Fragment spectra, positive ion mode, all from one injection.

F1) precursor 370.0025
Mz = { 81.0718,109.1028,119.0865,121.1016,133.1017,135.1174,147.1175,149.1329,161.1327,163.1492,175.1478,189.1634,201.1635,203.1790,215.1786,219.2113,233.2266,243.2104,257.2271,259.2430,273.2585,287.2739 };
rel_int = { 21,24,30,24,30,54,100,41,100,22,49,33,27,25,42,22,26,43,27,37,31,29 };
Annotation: By mass alone: 163.1492 C12H19+, 161.1327 C12H17+, 149.1329 C11H17+, 147.1175 C11H15+, 135.1174 C10H15+, 133.1017 C10H13+, 121.1016 C9H13+, 119.0865 C9H11+. Elutes at 655 s.

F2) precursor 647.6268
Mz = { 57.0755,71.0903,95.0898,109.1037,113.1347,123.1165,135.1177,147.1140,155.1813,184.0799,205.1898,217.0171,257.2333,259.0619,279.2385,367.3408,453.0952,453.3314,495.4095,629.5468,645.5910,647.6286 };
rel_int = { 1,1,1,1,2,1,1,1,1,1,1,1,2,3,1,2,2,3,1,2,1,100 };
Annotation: By mass alone: 135.1177 C10H15+, 123.1165 C9H15+. Elutes at 691 s.

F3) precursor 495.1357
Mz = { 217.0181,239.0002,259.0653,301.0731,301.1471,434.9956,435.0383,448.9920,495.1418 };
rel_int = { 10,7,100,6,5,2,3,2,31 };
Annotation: Tentative formulas, best first: C20H31O10S2+, score 0.43. Elutes at 736 s.

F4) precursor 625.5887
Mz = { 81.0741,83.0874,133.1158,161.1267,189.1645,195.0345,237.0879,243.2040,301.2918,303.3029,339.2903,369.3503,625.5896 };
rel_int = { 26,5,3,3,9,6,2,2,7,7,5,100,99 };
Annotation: Tentative formulas, best first: C38H77N2O4+, score 0.35. Elutes at 655 s.

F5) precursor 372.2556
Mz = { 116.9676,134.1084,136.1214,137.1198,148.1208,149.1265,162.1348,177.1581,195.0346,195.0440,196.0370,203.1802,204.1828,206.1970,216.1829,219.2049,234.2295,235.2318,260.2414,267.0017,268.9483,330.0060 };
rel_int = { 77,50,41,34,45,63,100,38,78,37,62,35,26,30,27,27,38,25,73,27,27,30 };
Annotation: No annotation. Elutes at 655 s.

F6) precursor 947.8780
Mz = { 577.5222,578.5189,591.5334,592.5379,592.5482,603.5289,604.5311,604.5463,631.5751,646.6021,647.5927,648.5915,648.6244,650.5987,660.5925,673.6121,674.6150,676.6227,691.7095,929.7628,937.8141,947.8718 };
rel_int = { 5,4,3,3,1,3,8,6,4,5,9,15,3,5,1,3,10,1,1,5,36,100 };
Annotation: Tentative composition C60H116NO6+. What was isolated is the M+1 isotope of that ion. Elutes at 664 s.

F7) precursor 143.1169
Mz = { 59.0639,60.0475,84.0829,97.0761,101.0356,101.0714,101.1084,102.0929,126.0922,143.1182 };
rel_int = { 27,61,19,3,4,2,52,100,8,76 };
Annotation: Tentative composition C7H15N2O+. This spectrum alone may not be enough to confirm it. Some main peaks are unassigned, so the spectrum may be mixed. Elutes at 800 s.

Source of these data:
Organism listed for the study: Homo sapiens/Rattus norvegicus
This injection: method: QTOF positive mode
Study: Metabolomics Workbench ST000661 - GNPS - CHOICE clinical weight loss study
Tags: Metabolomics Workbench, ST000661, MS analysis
